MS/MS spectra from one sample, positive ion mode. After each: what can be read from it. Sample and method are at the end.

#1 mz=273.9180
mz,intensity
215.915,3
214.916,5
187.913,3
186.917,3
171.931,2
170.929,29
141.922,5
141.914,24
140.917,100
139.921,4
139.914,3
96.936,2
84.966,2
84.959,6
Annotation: Reads as inorganic or metal-containing ion. (p = 0.80). RT = 0.4 min

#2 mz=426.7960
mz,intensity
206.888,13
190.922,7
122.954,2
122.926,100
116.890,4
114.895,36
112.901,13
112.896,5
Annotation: Reads as inorganic or metal-containing ion. (p = 0.65). RT = 0.4 min

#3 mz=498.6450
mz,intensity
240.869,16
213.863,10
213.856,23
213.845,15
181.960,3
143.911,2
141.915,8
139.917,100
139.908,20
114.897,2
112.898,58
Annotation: Reads as inorganic or metal-containing ion. (p = 0.65). RT = 0.4 min

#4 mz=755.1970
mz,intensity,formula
697.175,4,
690.686,4,
593.092,4,
449.118,26,C14H25O16+
428.167,4,
395.081,4,
307.142,4,
288.071,10,
288.056,20,
287.056,100,C15H11O6+
271.084,9,
187.058,4,
145.048,12,C6H9O4+
145.042,4,
128.042,4,
127.036,8,
109.028,5,C6H5O2+
97.031,5,
Annotation: Ion C33H39O20+, likely [M+H]+ of C33H38O20; structure open. (p = 0.78). RT = 3.5 min

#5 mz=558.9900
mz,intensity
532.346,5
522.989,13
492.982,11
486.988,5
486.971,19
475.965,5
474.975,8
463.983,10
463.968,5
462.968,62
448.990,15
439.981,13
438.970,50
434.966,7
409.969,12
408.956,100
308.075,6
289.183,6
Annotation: Reads as inorganic or metal-containing ion. (p = 0.65). RT = 5.0 min

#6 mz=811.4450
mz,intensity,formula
811.438,22,precursor
675.386,5,C41H55O8+
632.391,10,
632.373,6,
631.389,22,
614.402,6,
614.384,8,
613.376,36,
595.361,9,
456.354,13,
455.354,54,C30H47O3+
438.359,8,
438.337,18,
437.344,100,
419.330,21,C30H43O+
408.357,5,
163.060,15,C6H11O5+
159.029,6,C6H7O5+
Annotation: Tentative composition C42H67O15+. (p = 0.80). RT = 5.9 min

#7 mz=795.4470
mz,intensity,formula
776.220,21,
643.281,30,
615.390,13,C36H55O8+
597.381,31,
558.132,13,
495.676,20,
457.363,12,
440.360,35,
439.357,100,C30H47O2+
422.362,16,
421.369,19,C27H49O3+
421.346,61,C30H45O+
403.336,11,C30H43+
369.139,13,C14H25O11+
177.164,21,C13H21+
163.060,15,C6H11O5+
141.019,13,C6H5O4+
123.120,14,
Annotation: Tentative composition C42H67O14+. (p = 0.57). RT = 6.2 min

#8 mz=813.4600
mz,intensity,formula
796.340,8,
633.398,9,C36H57O9+
615.405,14,
597.387,16,C29H57O12+
560.244,10,
457.368,34,C30H49O3+
440.362,28,
439.379,23,C27H51O4+
439.359,100,C30H47O2+
422.358,8,
422.341,10,
421.352,80,C23H49O6+
381.321,8,
219.172,8,
191.178,7,C14H23+
175.146,9,
163.060,15,C6H11O5+
133.087,8,C6H13O3+
Annotation: Ion C42H69O15+, likely [M+H]+ of C42H68O15; structure open. (p = 0.74). RT = 6.3 min.
Structure candidates for C42H68O15 [M+H]+, most likely first: Kudzusaponin SA1, CC1(C)CC2C3=CCC4C5(C)CCC(OC6OC(C(=O)O)C(O)C(O)C6OC6OC(CO)C(O)C(O)C6O)C(C)(CO)C5CCC4(C)C3(C)CCC2(C)C(O)C1O (20%); CC1(CO)CCC2(CO)C(O)CC3(C)C(=CCC4C5(C)CCC(OC6OC(C(=O)O)C(O)C(OC7OC(CO)C(O)C(O)C7O)C6O)C(C)(C)C5CCC43C)C2C1 (4%); none of these (76%)

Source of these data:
Source given for the study: cover crops
Preparation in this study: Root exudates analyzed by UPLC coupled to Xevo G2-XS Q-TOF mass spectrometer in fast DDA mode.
Sample: material: root exudate
Dataset: CoverCrop RootExudates LCMS/MS DDA
